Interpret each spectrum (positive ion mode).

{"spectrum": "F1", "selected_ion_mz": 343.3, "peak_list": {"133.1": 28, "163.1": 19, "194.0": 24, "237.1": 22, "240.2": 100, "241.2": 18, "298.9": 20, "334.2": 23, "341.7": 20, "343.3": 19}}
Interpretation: Best ion formula, uncertain: C19H39N2O3+. RT = 4.8 min

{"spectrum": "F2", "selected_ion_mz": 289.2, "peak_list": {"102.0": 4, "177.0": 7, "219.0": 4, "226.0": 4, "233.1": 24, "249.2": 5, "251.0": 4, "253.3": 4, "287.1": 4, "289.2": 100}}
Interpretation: Best ion formula, uncertain: C12H27NaO4P+. A better scan would help confirm this. RT = 6.0 min

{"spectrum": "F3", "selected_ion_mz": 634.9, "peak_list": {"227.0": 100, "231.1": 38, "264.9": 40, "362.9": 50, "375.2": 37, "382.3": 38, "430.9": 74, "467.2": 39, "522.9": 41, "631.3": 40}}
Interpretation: Likely inorganic or metal-containing ion. RT = 6.7 min

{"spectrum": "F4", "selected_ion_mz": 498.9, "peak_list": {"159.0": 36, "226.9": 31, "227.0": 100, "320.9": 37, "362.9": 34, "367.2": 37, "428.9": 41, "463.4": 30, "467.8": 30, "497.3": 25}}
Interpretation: Likely inorganic or metal-containing ion. RT = 7.6 min

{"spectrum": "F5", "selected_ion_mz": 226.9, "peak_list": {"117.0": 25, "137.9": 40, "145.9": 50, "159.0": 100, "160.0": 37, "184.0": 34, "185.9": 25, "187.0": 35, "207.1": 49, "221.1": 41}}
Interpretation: Likely inorganic or metal-containing ion. RT = 7.7 min

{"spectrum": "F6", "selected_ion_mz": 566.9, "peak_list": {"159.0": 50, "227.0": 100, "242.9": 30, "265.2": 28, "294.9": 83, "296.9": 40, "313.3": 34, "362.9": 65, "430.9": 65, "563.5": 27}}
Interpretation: Likely inorganic or metal-containing ion. RT = 7.8 min

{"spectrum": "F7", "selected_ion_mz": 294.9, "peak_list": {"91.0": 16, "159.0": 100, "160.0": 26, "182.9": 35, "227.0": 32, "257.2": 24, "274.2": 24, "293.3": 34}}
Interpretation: Likely inorganic or metal-containing ion. RT = 8.4 min

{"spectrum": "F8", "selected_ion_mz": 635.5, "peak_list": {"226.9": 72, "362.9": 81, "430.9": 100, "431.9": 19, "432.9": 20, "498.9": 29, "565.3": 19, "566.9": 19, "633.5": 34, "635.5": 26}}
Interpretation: Likely inorganic or metal-containing ion. RT = 8.7 min

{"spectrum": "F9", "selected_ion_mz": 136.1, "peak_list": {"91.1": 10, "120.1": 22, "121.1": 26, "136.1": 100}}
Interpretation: The ion is C9H14N+. RT = 9.2 min

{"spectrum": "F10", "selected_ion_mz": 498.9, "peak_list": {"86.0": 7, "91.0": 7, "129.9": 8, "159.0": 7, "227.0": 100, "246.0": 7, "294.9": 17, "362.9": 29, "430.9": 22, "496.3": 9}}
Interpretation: Likely inorganic or metal-containing ion. RT = 9.5 min

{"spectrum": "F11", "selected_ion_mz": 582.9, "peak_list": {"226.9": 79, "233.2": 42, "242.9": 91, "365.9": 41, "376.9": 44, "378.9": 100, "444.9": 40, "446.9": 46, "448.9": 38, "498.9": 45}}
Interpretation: Likely inorganic or metal-containing ion. RT = 10.0 min

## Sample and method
Species: Homo sapiens
Mass spectrometer: maXis
Preparation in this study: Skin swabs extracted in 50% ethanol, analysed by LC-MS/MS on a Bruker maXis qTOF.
Material: facial skin swab
Time: day 1
Title: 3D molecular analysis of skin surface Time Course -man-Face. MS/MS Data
